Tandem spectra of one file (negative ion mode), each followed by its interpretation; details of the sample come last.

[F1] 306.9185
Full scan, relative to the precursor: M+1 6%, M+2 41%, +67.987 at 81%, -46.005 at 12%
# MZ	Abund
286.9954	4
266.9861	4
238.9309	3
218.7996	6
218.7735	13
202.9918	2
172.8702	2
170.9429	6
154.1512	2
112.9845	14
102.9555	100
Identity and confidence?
Reads as inorganic or metal-containing ion. It comes off at 10.5 min. Collision energy 40.

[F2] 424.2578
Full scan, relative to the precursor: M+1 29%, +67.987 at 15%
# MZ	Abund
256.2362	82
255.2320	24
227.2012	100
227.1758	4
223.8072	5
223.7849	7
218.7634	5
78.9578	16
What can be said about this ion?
Tentative composition C20H40O7P-. The selected precursor is its M+1 isotope peak. It comes off at 10.5 min. Collision energy 40.

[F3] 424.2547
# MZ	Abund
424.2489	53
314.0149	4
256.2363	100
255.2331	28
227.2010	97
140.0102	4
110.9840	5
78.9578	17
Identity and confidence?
Likely formula C20H41O7P ([M-H]-, ion C20H40O7P-). Likely class: Glycerophospholipids. The selected precursor is its M+1 isotope peak. The spectrum may be mixed. It comes off at 10.5 min. Collision energy 40.

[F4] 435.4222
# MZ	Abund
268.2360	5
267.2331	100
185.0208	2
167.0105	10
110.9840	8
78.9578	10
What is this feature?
Tentative formulas, best first: C29H55O2-, score 0.40. The spectrum may be mixed. It comes off at 10.5 min. Collision energy 40.

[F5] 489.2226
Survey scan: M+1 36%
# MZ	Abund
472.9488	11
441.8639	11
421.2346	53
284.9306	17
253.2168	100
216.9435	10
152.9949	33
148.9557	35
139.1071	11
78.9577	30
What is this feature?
Likely formula C20H39O7P ([M-H+HCOONa]-, ion C21H39NaO9P-). Another ion of the same compound would help confirm this. It comes off at 10.5 min. Collision energy 40.
Assigned peaks: 253.2168: C16H29O2-; 78.9577: O3P-

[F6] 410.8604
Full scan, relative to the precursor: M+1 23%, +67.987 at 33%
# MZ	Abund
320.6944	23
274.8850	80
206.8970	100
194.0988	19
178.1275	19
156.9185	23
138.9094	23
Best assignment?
Reads as inorganic or metal-containing ion. It comes off at 10.5 min. Collision energy 40.

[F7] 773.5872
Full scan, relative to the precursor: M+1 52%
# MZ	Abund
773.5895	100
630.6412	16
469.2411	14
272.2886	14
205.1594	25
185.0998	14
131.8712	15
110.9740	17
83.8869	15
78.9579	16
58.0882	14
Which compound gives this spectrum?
Tentative composition C54H77O3-. This scan alone may not settle the call. Much of the strong signal is not assigned to this ion. It comes off at 10.5 min. Collision energy 40.

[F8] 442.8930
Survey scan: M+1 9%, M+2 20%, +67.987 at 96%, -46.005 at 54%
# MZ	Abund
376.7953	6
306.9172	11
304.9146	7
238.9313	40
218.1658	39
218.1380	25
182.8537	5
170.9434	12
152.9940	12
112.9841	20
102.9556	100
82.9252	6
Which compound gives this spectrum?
Reads as inorganic or metal-containing ion. It comes off at 10.5 min. Collision energy 40.

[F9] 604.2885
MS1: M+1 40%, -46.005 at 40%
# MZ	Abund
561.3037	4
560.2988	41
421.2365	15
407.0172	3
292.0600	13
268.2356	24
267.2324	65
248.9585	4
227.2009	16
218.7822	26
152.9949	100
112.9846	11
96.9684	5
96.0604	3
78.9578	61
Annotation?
Tentative composition C28H47NO11P-. It comes off at 10.5 min. Collision energy 40.
Assigned peaks: 560.2988: C27H47NO9P-; 267.2324: C17H31O2-; 227.2009: C14H27O2-; 152.9949: C3H6O5P-; 96.9684: H2O4P-; 78.9578: O3P-

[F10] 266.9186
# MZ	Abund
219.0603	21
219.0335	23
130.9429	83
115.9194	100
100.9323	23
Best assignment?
Reads as inorganic or metal-containing ion. The spectrum may be mixed. It comes off at 10.5 min. Collision energy 40.

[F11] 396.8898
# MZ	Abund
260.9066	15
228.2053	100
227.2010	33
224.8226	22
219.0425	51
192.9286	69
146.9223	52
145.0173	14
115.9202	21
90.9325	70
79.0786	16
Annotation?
Reads as inorganic or metal-containing ion. The spectrum may be mixed. It comes off at 10.5 min. Collision energy 40.

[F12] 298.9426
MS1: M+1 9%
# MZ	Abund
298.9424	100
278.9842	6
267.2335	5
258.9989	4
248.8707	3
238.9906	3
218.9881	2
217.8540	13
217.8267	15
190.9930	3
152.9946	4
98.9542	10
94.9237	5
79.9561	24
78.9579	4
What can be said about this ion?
Reads as inorganic or metal-containing ion. It comes off at 10.5 min. Collision energy 40.

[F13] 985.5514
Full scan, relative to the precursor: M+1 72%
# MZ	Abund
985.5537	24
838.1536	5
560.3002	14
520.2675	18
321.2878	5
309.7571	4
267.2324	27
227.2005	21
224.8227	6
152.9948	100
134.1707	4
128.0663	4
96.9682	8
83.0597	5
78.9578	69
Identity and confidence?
Tentative composition C46H87N2O16P2-. Another ion of the same compound would help confirm this. It comes off at 10.5 min. Collision energy 40.
Assigned peaks: 985.5537: precursor; 267.2324: C17H31O2-; 227.2005: C14H27O2-; 96.9682: H2O4P-; 83.0597: C4H7N2-; 78.9578: O3P-

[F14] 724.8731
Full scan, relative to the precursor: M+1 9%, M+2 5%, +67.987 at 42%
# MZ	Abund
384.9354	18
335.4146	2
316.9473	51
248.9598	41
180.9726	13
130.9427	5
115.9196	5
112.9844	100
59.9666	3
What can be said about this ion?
Likely salt cluster ion: C11H7O18F6Na8-. It comes off at 10.5 min. Collision energy 40.

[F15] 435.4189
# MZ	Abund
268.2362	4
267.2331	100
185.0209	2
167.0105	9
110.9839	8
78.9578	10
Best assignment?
Tentative formulas, best first: C29H55O2-, score 0.66. If right, neutral C29H56O2, [M-H]-. The spectrum may be mixed. It comes off at 10.5 min. Collision energy 40.

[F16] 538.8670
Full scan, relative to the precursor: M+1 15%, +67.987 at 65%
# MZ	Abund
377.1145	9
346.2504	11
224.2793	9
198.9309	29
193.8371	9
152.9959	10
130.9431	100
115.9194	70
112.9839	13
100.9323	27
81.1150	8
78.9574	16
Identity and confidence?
Reads as inorganic or metal-containing ion. It comes off at 10.5 min. Collision energy 40.

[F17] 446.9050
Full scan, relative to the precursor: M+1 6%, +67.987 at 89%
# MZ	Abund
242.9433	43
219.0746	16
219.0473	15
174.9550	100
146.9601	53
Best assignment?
Reads as inorganic or metal-containing ion. It comes off at 10.5 min. Collision energy 40.

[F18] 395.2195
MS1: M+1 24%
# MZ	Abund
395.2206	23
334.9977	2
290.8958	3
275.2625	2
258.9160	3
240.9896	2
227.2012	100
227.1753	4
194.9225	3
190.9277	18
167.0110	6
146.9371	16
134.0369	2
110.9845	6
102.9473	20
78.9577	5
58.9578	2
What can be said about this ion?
Tentative composition C18H36O7P-. Another ion of the same compound would help confirm this. It comes off at 10.5 min. Collision energy 40.
Assigned peaks: 395.2206: precursor; 227.2012: C14H27O2-; 167.0110: C4H8O5P-; 110.9845: CH4O4P-; 78.9577: O3P-

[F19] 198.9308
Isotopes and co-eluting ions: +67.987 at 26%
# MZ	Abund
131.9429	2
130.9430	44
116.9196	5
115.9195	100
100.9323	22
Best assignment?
Reads as inorganic or metal-containing ion. It comes off at 10.5 min. Collision energy 40.

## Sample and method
Sample origin: Edwardsiella tarda
MS platform: Agilent 6470A
Run details: treatment: exogenous L-arginine; time: 5 h; material: Bacterial cells; strain: ATCC 15947; medium: M9 minimal medium; chromatography: Normal phase; Agilent ZORBAX Eclipse Plus C18 (100 x 2.1 mm, 3.5 µm)
Project: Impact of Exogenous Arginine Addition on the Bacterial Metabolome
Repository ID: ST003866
